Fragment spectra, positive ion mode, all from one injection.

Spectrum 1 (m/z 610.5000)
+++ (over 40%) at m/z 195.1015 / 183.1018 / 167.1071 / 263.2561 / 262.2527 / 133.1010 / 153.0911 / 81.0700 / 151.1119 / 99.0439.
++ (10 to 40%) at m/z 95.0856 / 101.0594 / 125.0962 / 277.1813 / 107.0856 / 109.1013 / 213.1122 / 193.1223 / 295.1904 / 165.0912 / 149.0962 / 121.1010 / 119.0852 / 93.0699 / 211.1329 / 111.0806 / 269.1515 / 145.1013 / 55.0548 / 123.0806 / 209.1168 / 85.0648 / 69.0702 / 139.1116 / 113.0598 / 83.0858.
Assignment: Fragments with one fitting formula: 151.1119 C10H15O+, 149.0962 C10H13O+, 145.1013 C11H13+, 119.0852 C9H11+, 113.0598 C6H9O2+, 111.0806 C7H11O+, 109.1013 C8H13+, 107.0856 C8H11+, 95.0856 C7H11+, 93.0699 C7H9+, 85.0648 C5H9O+, 83.0858 C6H11+, 81.0700 C6H9+, 69.0702 C5H9+, 55.0548 C4H7+. Formula: undetermined. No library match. RT 6.7 min.

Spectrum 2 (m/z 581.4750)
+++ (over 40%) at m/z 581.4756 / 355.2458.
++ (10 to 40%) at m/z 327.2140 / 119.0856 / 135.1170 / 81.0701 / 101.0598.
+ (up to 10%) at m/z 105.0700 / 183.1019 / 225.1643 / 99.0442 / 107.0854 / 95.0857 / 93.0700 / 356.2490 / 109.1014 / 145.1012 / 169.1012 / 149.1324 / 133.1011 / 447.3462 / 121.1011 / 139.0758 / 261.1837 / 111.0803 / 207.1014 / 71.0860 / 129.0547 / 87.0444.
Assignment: Fragments with one fitting formula: 135.1170 C10H15+, 119.0856 C9H11+, 107.0854 C8H11+, 105.0700 C8H9+, 101.0598 C5H9O2+, 99.0442 C5H7O2+, 95.0857 C7H11+, 93.0700 C7H9+, 81.0701 C6H9+. Formula candidates: C33H66NaO6+ 0.11. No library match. RT 6.7 min.

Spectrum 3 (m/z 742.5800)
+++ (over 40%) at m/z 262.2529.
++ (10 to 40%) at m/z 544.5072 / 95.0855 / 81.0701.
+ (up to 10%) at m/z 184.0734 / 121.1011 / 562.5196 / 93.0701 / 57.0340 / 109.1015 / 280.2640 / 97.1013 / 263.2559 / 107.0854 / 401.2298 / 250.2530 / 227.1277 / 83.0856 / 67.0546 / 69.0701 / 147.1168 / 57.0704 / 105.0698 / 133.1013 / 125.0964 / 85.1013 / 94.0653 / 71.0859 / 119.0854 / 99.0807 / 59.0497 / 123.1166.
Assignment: Probably HexCer 36:2;O3, C42H79NO9, as [M+H]+. RT 6.7 min.
Peaks: 562.5196: C36H68NO3+; 280.2640: C18H34NO+; 262.2529: C18H32N+; 250.2530: C17H32N+; 227.1277: C12H19O4+; 147.1168: C11H15+; 119.0854: C9H11+; 109.1015: C8H13+; 107.0854: C8H11+; 105.0698: C8H9+; 97.1013: C7H13+; 95.0855: C7H11+; 94.0653: C6H8N+; 93.0701: C7H9+; 85.1013: C6H13+; 83.0856: C6H11+; 81.0701: C6H9+; 71.0859: C5H11+; 69.0701: C5H9+; 67.0546: C5H7+; 57.0704: C4H9+; 57.0340: C3H5O+

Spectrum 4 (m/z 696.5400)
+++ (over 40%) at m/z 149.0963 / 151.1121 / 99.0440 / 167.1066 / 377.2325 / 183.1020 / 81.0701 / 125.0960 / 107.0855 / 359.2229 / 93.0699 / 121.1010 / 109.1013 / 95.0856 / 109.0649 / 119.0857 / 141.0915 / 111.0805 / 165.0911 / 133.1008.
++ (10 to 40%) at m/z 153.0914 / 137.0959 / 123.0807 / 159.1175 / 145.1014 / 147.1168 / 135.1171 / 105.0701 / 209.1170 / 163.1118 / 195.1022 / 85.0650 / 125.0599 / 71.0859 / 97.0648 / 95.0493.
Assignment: Formula candidates: C40H74NO8+ 0.84. If right, neutral C40H73NO8, [M+H]+. Under C40H74NO8+: fragment formulas: 377.2325 C22H33O5+, 359.2229 C22H31O4+, 209.1170 C12H17O3+, 195.1022 C11H15O3+, 183.1020 C10H15O3+, 167.1066 C10H15O2+, 165.0911 C10H13O2+, 163.1118 C11H15O+, 159.1175 C12H15+, 153.0914 C9H13O2+, 151.1121 C10H15O+, 149.0963 C10H13O+, 147.1168 C11H15+, 145.1014 C11H13+, 141.0915 C8H13O2+, 137.0959 C9H13O+, 135.1171 C10H15+, 125.0599 C7H9O2+, 119.0857 C9H11+, 111.0805 C7H11O+, 109.1013 C8H13+, 109.0649 C7H9O+, 107.0855 C8H11+, 105.0701 C8H9+, 99.0440 C5H7O2+, 97.0648 C6H9O+, 95.0856 C7H11+, 95.0493 C6H7O+, 93.0699 C7H9+, 85.0650 C5H9O+, 81.0701 C6H9+, 71.0859 C5H11+. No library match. RT 6.7 min.

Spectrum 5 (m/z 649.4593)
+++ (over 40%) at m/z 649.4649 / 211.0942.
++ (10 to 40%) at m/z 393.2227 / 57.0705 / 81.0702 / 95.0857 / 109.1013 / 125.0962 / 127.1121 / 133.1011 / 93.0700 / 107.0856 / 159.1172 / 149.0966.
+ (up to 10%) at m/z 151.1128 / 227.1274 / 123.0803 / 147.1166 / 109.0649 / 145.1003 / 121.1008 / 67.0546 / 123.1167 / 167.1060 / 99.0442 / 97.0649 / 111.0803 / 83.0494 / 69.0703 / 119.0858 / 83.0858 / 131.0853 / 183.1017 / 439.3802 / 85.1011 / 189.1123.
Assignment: Fragments with one fitting formula: 159.1172 C12H15+, 149.0966 C10H13O+, 147.1166 C11H15+, 131.0853 C10H11+, 127.1121 C8H15O+, 123.1167 C9H15+, 119.0858 C9H11+, 109.1013 C8H13+, 109.0649 C7H9O+, 107.0856 C8H11+, 99.0442 C5H7O2+, 97.0649 C6H9O+, 95.0857 C7H11+, 93.0700 C7H9+, 85.1011 C6H13+, 83.0858 C6H11+, 83.0494 C5H7O+, 81.0702 C6H9+, 69.0703 C5H9+, 67.0546 C5H7+, 57.0705 C4H9+. Formula: undetermined. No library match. RT 6.7 min.

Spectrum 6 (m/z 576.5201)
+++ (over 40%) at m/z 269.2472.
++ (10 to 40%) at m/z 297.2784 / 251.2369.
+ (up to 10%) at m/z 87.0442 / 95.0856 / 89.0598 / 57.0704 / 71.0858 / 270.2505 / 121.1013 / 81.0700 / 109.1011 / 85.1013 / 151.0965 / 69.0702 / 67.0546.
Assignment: Tentative composition C33H70NO6+. Another ion of the same compound would help confirm this. RT 6.7 min.
Peaks: 297.2784: C19H37O2+; 269.2472: C17H33O2+; 251.2369: C17H31O+; 95.0856: C7H11+; 87.0442: C4H7O2+; 81.0700: C6H9+; 71.0858: C5H11+; 57.0704: C4H9+

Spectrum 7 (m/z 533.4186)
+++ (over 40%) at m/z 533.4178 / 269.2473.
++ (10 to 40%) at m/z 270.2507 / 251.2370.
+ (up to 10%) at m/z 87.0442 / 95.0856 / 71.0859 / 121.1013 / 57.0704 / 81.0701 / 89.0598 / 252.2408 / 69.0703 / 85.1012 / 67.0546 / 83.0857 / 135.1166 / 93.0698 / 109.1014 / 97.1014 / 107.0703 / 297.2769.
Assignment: Fragments with one fitting formula: 95.0856 C7H11+, 89.0598 C4H9O2+, 87.0442 C4H7O2+, 81.0701 C6H9+, 71.0859 C5H11+, 57.0704 C4H9+. Formula candidates: C33H57O5+ 0.38. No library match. RT 6.7 min.

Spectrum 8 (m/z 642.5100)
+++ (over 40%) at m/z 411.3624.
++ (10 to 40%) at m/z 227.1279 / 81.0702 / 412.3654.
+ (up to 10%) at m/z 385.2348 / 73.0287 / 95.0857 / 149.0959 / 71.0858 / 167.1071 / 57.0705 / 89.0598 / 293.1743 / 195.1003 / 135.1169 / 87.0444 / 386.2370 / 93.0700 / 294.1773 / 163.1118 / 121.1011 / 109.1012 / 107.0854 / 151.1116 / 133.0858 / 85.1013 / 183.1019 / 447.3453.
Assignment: Tentative composition C36H69N2O7+. What was isolated is the M+1 isotope of that ion. RT 6.7 min.

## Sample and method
Organism: Homo sapiens
Instrument: Q Exactive
Study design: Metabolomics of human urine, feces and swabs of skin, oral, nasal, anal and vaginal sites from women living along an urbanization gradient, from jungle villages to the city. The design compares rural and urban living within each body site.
Run details: clinical group: healthy; material: nasal cavity; method: C18 positive ESI, Q Exactive; extract: ethanol-water (9:1)
Title: Amerindians UrbanizationGradient
Repository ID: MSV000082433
